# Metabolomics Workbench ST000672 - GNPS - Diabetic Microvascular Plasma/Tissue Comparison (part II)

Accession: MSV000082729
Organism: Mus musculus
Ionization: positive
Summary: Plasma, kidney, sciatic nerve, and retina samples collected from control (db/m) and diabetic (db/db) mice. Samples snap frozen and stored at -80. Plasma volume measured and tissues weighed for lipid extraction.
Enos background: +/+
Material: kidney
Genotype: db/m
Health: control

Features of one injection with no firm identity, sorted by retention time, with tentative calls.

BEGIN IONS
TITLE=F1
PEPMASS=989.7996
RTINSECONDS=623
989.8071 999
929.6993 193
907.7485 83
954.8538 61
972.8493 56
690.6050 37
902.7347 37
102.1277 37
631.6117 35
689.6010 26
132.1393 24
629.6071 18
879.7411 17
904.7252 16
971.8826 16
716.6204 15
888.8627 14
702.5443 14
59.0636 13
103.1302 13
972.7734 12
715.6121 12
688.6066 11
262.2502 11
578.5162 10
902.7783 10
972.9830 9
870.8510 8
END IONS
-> Small ions: 132.1393 C7H18NO+, 102.1277 C6H16N+. No confident formula. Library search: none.

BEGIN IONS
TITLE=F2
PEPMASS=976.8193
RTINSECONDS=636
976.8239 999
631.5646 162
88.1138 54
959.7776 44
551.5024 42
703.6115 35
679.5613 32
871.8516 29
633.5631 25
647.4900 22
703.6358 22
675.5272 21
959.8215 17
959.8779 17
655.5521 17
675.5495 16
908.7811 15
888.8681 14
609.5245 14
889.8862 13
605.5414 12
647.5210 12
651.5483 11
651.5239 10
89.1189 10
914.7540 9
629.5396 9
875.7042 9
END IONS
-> Tentative composition C63H110NO6+. Class: Glycerolipids.
Fragment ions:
  551.5024 C35H67O4+
  609.5245 C41H69O3+
  631.5646 C41H75O4+
  633.5631 C44H73O2+
  647.5210 C40H71O6+
  675.5272 C45H71O4+
  675.5495 C42H75O6+
  679.5613 C45H75O4+
  703.6358 C49H83O2+
  875.7042 C57H95O6+ (C6H15N lost)
  908.7811 C62H102NO3+ (CH8O3 lost)
  914.7540 C60H100NO5+ (C3H10O lost)
  976.8239 C63H110NO6+ precursor

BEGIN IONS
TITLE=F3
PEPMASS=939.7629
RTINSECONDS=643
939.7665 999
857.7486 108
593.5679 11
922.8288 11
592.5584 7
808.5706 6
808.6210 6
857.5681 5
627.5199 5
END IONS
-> Tentative composition C61H104NaO5+.
Fragment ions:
  593.5679 C42H73O+
  939.7665 C61H104NaO5+ precursor

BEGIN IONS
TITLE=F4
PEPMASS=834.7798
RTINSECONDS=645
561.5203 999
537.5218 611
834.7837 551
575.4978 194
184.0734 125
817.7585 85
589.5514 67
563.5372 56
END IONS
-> C53H104NO5+; most likely C53H100O5 as [M+NH4]+. No structure assigned. This scan alone may not settle the call.
Fragment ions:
  537.5218 C35H69O3+
  561.5203 C37H69O3+
  563.5372 C37H71O3+
  589.5514 C39H73O3+
  817.7585 C53H101O5+ (NH3 lost)
  834.7837 C53H104NO5+ precursor

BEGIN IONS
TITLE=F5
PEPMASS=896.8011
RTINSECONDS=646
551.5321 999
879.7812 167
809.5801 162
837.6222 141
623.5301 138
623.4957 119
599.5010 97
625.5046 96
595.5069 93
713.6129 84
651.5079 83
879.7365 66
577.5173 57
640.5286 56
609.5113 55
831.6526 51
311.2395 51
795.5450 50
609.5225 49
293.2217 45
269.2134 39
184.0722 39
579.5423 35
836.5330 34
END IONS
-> Tentative composition C58H106NO5+.

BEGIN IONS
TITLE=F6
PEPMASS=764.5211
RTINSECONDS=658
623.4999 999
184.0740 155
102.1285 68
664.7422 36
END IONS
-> The ion is C43H75NO8P+.

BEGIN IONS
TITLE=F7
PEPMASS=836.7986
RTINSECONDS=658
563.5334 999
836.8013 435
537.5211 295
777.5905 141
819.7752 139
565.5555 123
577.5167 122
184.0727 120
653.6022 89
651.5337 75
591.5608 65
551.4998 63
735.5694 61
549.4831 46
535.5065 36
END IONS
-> Tentative composition C53H106NO5+. This ion alone may not settle the call.

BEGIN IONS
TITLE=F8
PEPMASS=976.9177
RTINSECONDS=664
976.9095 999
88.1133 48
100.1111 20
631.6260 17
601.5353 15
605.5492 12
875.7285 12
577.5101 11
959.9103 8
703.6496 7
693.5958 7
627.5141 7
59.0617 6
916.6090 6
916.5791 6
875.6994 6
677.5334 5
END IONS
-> Small ions: 100.1111 C6H14N+, 88.1133 C5H14N+, 59.0617 C2H7N2+. No confident formula. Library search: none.
